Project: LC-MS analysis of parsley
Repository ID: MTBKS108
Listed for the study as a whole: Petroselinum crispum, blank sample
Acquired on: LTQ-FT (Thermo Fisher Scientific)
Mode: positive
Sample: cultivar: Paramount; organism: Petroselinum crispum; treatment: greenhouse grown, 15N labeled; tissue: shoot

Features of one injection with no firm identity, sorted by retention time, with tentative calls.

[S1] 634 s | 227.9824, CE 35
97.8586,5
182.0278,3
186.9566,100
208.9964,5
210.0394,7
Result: Reads as inorganic or metal-containing ion. A better scan would help confirm this.

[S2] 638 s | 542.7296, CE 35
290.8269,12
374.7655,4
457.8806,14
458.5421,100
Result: Reads as inorganic or metal-containing ion.

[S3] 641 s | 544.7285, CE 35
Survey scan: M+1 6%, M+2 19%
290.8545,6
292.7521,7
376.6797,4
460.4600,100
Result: Reads as inorganic or metal-containing ion. A better scan would help confirm this.

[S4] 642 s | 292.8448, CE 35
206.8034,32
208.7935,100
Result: Reads as inorganic or metal-containing ion.

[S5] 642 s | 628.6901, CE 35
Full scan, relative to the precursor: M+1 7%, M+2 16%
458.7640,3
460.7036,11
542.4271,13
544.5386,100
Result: Reads as inorganic or metal-containing ion.

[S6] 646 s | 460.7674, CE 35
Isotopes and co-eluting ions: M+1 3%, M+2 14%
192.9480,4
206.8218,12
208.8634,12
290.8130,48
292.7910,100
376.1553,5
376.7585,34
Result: Reads as inorganic or metal-containing ion.

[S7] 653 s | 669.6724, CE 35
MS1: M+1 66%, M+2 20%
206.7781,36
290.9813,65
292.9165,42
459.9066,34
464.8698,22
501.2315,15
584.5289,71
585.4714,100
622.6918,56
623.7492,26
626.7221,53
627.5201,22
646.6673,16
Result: Reads as inorganic or metal-containing ion.

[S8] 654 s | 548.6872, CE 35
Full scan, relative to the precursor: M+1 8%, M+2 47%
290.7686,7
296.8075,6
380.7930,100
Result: Reads as inorganic or metal-containing ion.

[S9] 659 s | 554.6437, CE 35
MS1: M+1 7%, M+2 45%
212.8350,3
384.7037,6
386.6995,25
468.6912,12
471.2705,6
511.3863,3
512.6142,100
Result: Reads as inorganic or metal-containing ion.

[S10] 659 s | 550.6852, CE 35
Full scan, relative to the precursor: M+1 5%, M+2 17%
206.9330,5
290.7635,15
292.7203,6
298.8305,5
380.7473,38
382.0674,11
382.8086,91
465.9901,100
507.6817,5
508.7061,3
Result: Reads as inorganic or metal-containing ion.

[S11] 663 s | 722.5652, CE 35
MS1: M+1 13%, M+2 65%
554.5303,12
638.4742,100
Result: Ranked ion formulas (unconfirmed): C41H76N3O7+ (score 0.11, explains 76%). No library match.

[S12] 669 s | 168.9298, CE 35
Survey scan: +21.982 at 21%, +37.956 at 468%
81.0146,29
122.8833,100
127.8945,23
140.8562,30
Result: Reads as inorganic or metal-containing ion.

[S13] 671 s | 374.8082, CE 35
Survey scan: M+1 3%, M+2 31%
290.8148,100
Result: Reads as inorganic or metal-containing ion.

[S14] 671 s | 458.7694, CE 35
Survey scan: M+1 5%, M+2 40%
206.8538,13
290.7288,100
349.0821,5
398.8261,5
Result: Reads as inorganic or metal-containing ion.

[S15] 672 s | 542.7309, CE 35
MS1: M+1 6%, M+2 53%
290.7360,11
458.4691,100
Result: Reads as inorganic or metal-containing ion. A better scan would help confirm this.

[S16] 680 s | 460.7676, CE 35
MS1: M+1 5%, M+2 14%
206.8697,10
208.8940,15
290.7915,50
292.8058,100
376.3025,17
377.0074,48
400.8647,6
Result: Reads as inorganic or metal-containing ion.

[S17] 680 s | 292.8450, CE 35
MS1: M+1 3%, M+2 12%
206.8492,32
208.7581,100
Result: Reads as inorganic or metal-containing ion.

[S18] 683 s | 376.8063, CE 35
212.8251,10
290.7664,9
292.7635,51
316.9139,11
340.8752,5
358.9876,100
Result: Reads as inorganic or metal-containing ion.

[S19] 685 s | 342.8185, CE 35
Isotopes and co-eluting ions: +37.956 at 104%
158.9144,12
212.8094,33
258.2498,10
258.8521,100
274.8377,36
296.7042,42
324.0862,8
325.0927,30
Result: Reads as inorganic or metal-containing ion.

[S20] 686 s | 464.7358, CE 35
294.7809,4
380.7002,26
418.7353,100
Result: Reads as inorganic or metal-containing ion.

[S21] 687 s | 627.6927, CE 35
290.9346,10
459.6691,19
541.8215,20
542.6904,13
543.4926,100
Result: Reads as inorganic or metal-containing ion.

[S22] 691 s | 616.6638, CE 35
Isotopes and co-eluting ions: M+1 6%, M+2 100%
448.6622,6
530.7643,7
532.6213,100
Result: Reads as inorganic or metal-containing ion.
